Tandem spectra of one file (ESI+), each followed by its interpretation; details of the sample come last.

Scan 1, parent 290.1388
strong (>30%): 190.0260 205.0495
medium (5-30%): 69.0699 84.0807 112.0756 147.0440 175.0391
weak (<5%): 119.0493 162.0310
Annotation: [M+H]+ of C16H19NO4; a weak lead is COc1cc2c(cc1C=CC(=O)N1CCCCC1)OCO2 or something close to it. Eluted at 969 s.
Fragment ions: 69.0699: C5H9+ | 84.0807: C5H10N+ | 112.0756: C6H10NO+ | 147.0440: C9H7O2+ | 175.0391: C10H7O3+ | 190.0260: C10H6O4+• | 205.0495: C11H9O4+ (loss of C5H11N)
Candidates for C16H19NO4 [M+H]+, with the chance of each: COc1cc2c(cc1C=CC(=O)N1CCCCC1)OCO2: 0.40 | COc1cc(C=CC(=O)N2CCCCC2)cc2c1OCO2: 0.04 | none of these: 0.56

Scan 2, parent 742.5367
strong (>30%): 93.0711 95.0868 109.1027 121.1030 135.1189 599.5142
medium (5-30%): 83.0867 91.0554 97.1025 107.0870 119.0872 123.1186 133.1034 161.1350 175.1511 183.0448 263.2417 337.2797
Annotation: Composition C41H77NO8P+; not identified further. Eluted at 956 s.

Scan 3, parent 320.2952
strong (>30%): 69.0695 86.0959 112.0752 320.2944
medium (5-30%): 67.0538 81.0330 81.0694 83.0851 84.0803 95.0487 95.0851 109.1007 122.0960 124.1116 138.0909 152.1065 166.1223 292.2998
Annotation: A weak lead: FA 16:2 amide of piperidine, C21H37NO, [M+H]+. Eluted at 970 s.
Fragment ions: 67.0538: C5H7+ | 69.0695: C5H9+ | 81.0330: C5H5O+ | 81.0694: C6H9+ | 83.0851: C6H11+ | 84.0803: C5H10N+ | 86.0959: C5H12N+ | 95.0487: C6H7O+ | 95.0851: C7H11+ | 109.1007: C8H13+ | 112.0752: C6H10NO+ | 122.0960: C8H12N+ | 124.1116: C8H14N+ | 138.0909: C8H12NO+ | 152.1065: C9H14NO+ | 166.1223: C10H16NO+ | 292.2998: C20H38N+ (loss of CO) | 320.2944: C21H38NO+ precursor

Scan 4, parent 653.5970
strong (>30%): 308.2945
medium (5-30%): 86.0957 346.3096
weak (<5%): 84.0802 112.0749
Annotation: Ranked ion formulas (unconfirmed): C43H77N2O2+ 0.77. Top candidate: [M+H]+ of C43H76N2O2. If C43H77N2O2+: fragment formulas: 346.3096 C23H40NO+, 308.2945 C20H38NO+, 112.0749 C6H10NO+, 86.0957 C5H12N+. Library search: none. Eluted at 959 s.

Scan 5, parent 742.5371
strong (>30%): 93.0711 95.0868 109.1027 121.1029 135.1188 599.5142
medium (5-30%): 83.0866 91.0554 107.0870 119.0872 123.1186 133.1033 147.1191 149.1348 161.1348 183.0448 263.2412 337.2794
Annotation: Composition C41H77NO8P+; not identified further. Eluted at 968 s.

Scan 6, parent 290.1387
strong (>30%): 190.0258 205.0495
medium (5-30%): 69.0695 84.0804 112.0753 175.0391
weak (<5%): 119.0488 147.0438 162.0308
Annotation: [M+H]+ of C16H19NO4; a weak lead is COc1cc2c(cc1C=CC(=O)N1CCCCC1)OCO2 or something close to it. Eluted at 960 s.
Fragment ions: 69.0695: C5H9+ | 84.0804: C5H10N+ | 112.0753: C6H10NO+ | 175.0391: C10H7O3+ | 190.0258: C10H6O4+• | 205.0495: C11H9O4+ (loss of C5H11N)
Candidates for C16H19NO4 [M+H]+, with the chance of each: COc1cc2c(cc1C=CC(=O)N1CCCCC1)OCO2: 0.40 | COc1cc(C=CC(=O)N2CCCCC2)cc2c1OCO2: 0.04 | none of these: 0.56

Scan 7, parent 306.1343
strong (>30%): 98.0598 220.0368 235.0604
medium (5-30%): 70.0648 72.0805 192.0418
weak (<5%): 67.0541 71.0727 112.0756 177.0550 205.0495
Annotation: [M+H]+ of C16H19NO5; a weak lead is COc1c(C=CC(=O)N2CCCC2)cc2c(c1OC)OCO2 or something close to it. Eluted at 954 s.
Fragment ions: 70.0648: C4H8N+ | 72.0805: C4H10N+ | 98.0598: C5H8NO+ | 177.0550: C10H9O3+ | 205.0495: C11H9O4+ | 220.0368: C11H8O5+• | 235.0604: C12H11O5+ (loss of C4H9N)
Candidates for C16H19NO5 [M+H]+, with the chance of each: COc1c(C=CC(=O)N2CCCC2)cc2c(c1OC)OCO2: 0.29 | COc1cc(C=CC(=O)N2CCCC2)c(OC)c2c1OCO2: 0.29 | none of these: 0.42

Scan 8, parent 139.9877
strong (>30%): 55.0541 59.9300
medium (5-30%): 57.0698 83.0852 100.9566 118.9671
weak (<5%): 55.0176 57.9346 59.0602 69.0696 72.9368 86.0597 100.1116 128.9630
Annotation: Likely inorganic or metal-containing ion. This scan alone may not settle the call. Eluted at 955 s.

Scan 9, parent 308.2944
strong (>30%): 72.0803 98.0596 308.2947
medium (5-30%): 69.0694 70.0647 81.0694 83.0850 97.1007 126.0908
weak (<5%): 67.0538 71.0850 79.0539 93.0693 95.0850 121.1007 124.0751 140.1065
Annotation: A weak lead: FA 16:1 amide of pyrrolidine, C20H37NO, [M+H]+. Eluted at 968 s.
Fragment ions: 67.0538: C5H7+ | 69.0694: C5H9+ | 70.0647: C4H8N+ | 72.0803: C4H10N+ | 81.0694: C6H9+ | 83.0850: C6H11+ | 95.0850: C7H11+ | 97.1007: C7H13+ | 98.0596: C5H8NO+ | 126.0908: C7H12NO+ | 140.1065: C8H14NO+ | 308.2947: C20H38NO+ precursor

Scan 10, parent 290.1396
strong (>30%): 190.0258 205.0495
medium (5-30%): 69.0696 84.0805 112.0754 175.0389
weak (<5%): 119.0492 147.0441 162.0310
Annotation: [M+H]+ of C16H19NO4; a weak lead is COc1cc2c(cc1C=CC(=O)N1CCCCC1)OCO2 or something close to it. Eluted at 954 s.
Fragment ions: 69.0696: C5H9+ | 84.0805: C5H10N+ | 112.0754: C6H10NO+ | 175.0389: C10H7O3+ | 190.0258: C10H6O4+• | 205.0495: C11H9O4+ (loss of C5H11N)
Candidates for C16H19NO4 [M+H]+, with the chance of each: COc1cc2c(cc1C=CC(=O)N1CCCCC1)OCO2: 0.40 | COc1cc(C=CC(=O)N2CCCCC2)cc2c1OCO2: 0.04 | none of these: 0.56

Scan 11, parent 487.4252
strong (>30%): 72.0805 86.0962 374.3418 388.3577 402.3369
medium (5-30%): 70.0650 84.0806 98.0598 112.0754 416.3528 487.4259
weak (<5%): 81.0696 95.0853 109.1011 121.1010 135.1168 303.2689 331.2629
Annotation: Likely formula C31H54N2O2 ([M+H]+, ion C31H55N2O2+). Eluted at 958 s.
Fragment ions: 70.0650: C4H8N+ | 72.0805: C4H10N+ | 84.0806: C5H10N+ | 86.0962: C5H12N+ | 95.0853: C7H11+ | 98.0598: C5H8NO+ | 112.0754: C6H10NO+ | 331.2629: C22H35O2+ | 374.3418: C25H44NO+ | 388.3577: C26H46NO+ (loss of C5H9NO) | 402.3369: C26H44NO2+ (loss of C5H11N) | 416.3528: C27H46NO2+ (loss of C4H9N) | 487.4259: C31H55N2O2+ precursor
Candidates for C31H54N2O2 [M+H]+, with the chance of each: O=C(C=CCCCCCCCCCCCCCCCCC=CC(=O)N1CCCC1)N1CCCCC1 (in silico): 0.15 | none of these: 0.85

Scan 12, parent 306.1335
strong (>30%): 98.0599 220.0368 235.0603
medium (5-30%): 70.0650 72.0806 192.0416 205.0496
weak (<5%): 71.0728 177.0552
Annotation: [M+H]+ of C16H19NO5; a weak lead is COc1c(C=CC(=O)N2CCCC2)cc2c(c1OC)OCO2 or something close to it. Eluted at 967 s.
Fragment ions: 70.0650: C4H8N+ | 72.0806: C4H10N+ | 98.0599: C5H8NO+ | 177.0552: C10H9O3+ | 192.0416: C10H8O4+• | 205.0496: C11H9O4+ | 220.0368: C11H8O5+• | 235.0603: C12H11O5+ (loss of C4H9N)
Candidates for C16H19NO5 [M+H]+, with the chance of each: COc1c(C=CC(=O)N2CCCC2)cc2c(c1OC)OCO2: 0.29 | COc1cc(C=CC(=O)N2CCCC2)c(OC)c2c1OCO2: 0.29 | none of these: 0.42

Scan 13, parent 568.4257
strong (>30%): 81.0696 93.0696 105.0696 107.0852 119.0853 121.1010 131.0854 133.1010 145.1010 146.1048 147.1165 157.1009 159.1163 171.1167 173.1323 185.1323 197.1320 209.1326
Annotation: Small ions: 173.1323 C13H17+, 171.1167 C13H15+, 159.1163 C12H15+, 157.1009 C12H13+, 147.1165 C11H15+, 145.1010 C11H13+, 133.1010 C10H13+, 131.0854 C10H11+, 121.1010 C9H13+, 119.0853 C9H11+, 107.0852 C8H11+, 105.0696 C8H9+, 93.0696 C7H9+, 81.0696 C6H9+. Ranked ion formulas (unconfirmed): C38H54N3O+ 0.35. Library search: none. Eluted at 961 s.

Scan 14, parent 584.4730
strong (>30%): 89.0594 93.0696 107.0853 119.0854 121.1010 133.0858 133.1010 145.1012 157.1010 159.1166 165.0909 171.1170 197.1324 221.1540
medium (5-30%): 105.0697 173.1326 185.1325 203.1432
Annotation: Likely formula C30H62O9 ([M+NH4]+, ion C30H66NO9+). This scan alone may not settle the call. Eluted at 954 s.
Fragment ions: 89.0594: C4H9O2+ | 93.0696: C7H9+ | 105.0697: C8H9+ | 107.0853: C8H11+ | 119.0854: C9H11+ | 121.1010: C9H13+ | 133.0858: C6H13O3+ | 133.1010: C10H13+ | 145.1012: C11H13+ | 157.1010: C12H13+ | 159.1166: C12H15+ | 165.0909: C10H13O2+ | 171.1170: C13H15+ | 173.1326: C13H17+ | 185.1325: C14H17+ | 197.1324: C15H17+ | 203.1432: C14H19O+ | 221.1540: C14H21O2+
Candidates for C30H62O9 [M+NH4]+, with the chance of each: CCCCCCCCCCCCCCOCCOCCOCCOCCOCCOCCOCCOCCO: 0.41 | CCCCCCCCCCCCOCC(C)OCC(C)OCCOCCOCCOCCOCCOCCO: 0.04 | none of these: 0.55

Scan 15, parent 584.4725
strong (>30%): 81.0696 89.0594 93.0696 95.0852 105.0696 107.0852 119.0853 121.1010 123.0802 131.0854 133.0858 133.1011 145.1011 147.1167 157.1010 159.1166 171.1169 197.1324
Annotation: Likely formula C30H62O9 ([M+NH4]+, ion C30H66NO9+). This scan alone may not settle the call. Eluted at 957 s.
Fragment ions: 81.0696: C6H9+ | 89.0594: C4H9O2+ | 93.0696: C7H9+ | 95.0852: C7H11+ | 105.0696: C8H9+ | 107.0852: C8H11+ | 119.0853: C9H11+ | 121.1010: C9H13+ | 123.0802: C8H11O+ | 131.0854: C10H11+ | 133.0858: C6H13O3+ | 133.1011: C10H13+ | 145.1011: C11H13+ | 147.1167: C11H15+ | 157.1010: C12H13+ | 159.1166: C12H15+ | 171.1169: C13H15+ | 197.1324: C15H17+
Candidates for C30H62O9 [M+NH4]+, with the chance of each: CCCCCCCCCCCCCCOCCOCCOCCOCCOCCOCCOCCOCCO: 0.46 | CCCCCCCCCCCCOCC(C)OCC(C)OCCOCCOCCOCCOCCOCCO: 0.05 | none of these: 0.49

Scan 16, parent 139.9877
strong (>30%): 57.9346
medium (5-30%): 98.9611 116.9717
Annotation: Likely inorganic or metal-containing ion. Eluted at 969 s.

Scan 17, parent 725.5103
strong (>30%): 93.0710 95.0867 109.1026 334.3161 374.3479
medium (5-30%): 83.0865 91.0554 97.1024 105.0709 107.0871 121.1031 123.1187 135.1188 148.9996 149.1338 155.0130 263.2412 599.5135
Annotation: Ion formula probably C41H74O8P+. Eluted at 960 s.

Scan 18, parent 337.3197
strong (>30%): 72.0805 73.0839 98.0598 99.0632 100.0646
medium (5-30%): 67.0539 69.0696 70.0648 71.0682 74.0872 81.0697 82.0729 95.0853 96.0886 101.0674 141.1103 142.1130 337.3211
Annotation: Ion formula probably C21H41N2O+. Another ion of the same compound would help confirm this. Eluted at 957 s.
Fragment ions: 67.0539: C5H7+ | 69.0696: C5H9+ | 70.0648: C4H8N+ | 72.0805: C4H10N+ | 81.0697: C6H9+ | 95.0853: C7H11+ | 98.0598: C5H8NO+ | 337.3211: C21H41N2O+ precursor

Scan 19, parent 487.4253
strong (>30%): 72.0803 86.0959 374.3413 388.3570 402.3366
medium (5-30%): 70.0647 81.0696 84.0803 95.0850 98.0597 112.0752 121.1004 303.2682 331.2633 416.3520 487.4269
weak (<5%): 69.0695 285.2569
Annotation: Likely formula C31H54N2O2 ([M+H]+, ion C31H55N2O2+). Eluted at 953 s.
Fragment ions: 70.0647: C4H8N+ | 72.0803: C4H10N+ | 81.0696: C6H9+ | 84.0803: C5H10N+ | 86.0959: C5H12N+ | 95.0850: C7H11+ | 98.0597: C5H8NO+ | 112.0752: C6H10NO+ | 121.1004: C9H13+ | 285.2569: C21H33+ | 303.2682: C21H35O+ | 331.2633: C22H35O2+ | 374.3413: C25H44NO+ | 388.3570: C26H46NO+ (loss of C5H9NO) | 402.3366: C26H44NO2+ (loss of C5H11N) | 416.3520: C27H46NO2+ (loss of C4H9N) | 487.4269: C31H55N2O2+ precursor
Candidates for C31H54N2O2 [M+H]+, with the chance of each: O=C(C=CCCCCCCCCCCCCCCCCC=CC(=O)N1CCCC1)N1CCCCC1 (in silico): 0.15 | none of these: 0.85

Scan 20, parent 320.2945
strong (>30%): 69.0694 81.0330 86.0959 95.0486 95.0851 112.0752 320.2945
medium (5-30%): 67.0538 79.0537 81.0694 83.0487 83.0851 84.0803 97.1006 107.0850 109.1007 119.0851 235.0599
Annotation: A weak lead: FA 16:2 amide of piperidine, C21H37NO, [M+H]+. Eluted at 965 s.
Fragment ions: 67.0538: C5H7+ | 69.0694: C5H9+ | 79.0537: C6H7+ | 81.0330: C5H5O+ | 81.0694: C6H9+ | 83.0487: C5H7O+ | 83.0851: C6H11+ | 84.0803: C5H10N+ | 86.0959: C5H12N+ | 95.0486: C6H7O+ | 95.0851: C7H11+ | 97.1006: C7H13+ | 107.0850: C8H11+ | 109.1007: C8H13+ | 112.0752: C6H10NO+ | 119.0851: C9H11+ | 320.2945: C21H38NO+ precursor

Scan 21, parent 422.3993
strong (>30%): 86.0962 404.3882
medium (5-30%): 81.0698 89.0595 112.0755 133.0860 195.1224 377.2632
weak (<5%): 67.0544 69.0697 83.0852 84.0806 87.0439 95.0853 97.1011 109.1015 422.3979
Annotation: A weak lead: FA 22:1;O amide of piperidine, C27H51NO2, [M+H]+. Eluted at 971 s.
Fragment ions: 69.0697: C5H9+ | 81.0698: C6H9+ | 86.0962: C5H12N+ | 112.0755: C6H10NO+ | 404.3882: C27H50NO+ (loss of H2O) | 422.3979: C27H52NO2+ precursor

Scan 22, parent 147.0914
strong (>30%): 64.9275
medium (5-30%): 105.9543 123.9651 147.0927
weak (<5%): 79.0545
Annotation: Ion formula probably C9H11N2+. The call may need more than this one scan. Much of the strong signal is not assigned to this ion. Eluted at 966 s.

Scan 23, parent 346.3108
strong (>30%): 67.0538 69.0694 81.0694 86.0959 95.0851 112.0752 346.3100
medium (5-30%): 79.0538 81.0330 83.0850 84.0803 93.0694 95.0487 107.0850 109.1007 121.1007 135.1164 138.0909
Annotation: Likely formula C23H39NO ([M+H]+, ion C23H40NO+). Likely class: Piperidines. Eluted at 970 s.
Fragment ions: 67.0538: C5H7+ | 69.0694: C5H9+ | 79.0538: C6H7+ | 81.0330: C5H5O+ | 81.0694: C6H9+ | 83.0850: C6H11+ | 84.0803: C5H10N+ | 86.0959: C5H12N+ | 93.0694: C7H9+ | 95.0487: C6H7O+ | 95.0851: C7H11+ | 107.0850: C8H11+ | 109.1007: C8H13+ | 112.0752: C6H10NO+ | 121.1007: C9H13+ | 135.1164: C10H15+ | 138.0909: C8H12NO+ | 346.3100: C23H40NO+ precursor

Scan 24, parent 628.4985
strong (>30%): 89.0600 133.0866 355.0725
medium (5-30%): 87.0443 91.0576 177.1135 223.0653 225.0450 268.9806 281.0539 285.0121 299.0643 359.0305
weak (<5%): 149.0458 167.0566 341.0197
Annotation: Likely siloxane background ion. Eluted at 969 s.

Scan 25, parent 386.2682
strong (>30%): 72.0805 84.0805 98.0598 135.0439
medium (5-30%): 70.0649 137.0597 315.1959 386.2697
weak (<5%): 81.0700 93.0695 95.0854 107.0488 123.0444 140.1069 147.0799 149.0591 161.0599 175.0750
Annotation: [M+H]+ of C24H35NO3; a weak lead is O=C(CCCCCCCCCCC=Cc1ccc2c(c1)OCO2)N1CCCC1 or something close to it. Likely class: Benzodioxoles. Eluted at 959 s.
Fragment ions: 70.0649: C4H8N+ | 72.0805: C4H10N+ | 84.0805: C5H10N+ | 98.0598: C5H8NO+ | 123.0444: C7H7O2+ | 135.0439: C8H7O2+ | 137.0597: C8H9O2+ | 140.1069: C8H14NO+ | 147.0799: C10H11O+ | 161.0599: C10H9O2+ | 315.1959: C20H27O3+ (loss of C4H9N) | 386.2697: C24H36NO3+ precursor
Candidates for C24H35NO3 [M+H]+, with the chance of each: O=C(CCCCCCCCCCC=Cc1ccc2c(c1)OCO2)N1CCCC1: 0.32 | none of these: 0.68

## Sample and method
Sample origin: Piper
MS platform: Orbitrap ID-X
Preparation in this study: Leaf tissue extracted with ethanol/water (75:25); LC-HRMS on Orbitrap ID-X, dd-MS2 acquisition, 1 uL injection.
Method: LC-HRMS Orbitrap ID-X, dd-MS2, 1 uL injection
Extract: ethanol/water 75:25
Material: leaf
Title: Piper Plants LC-HRMS Screening
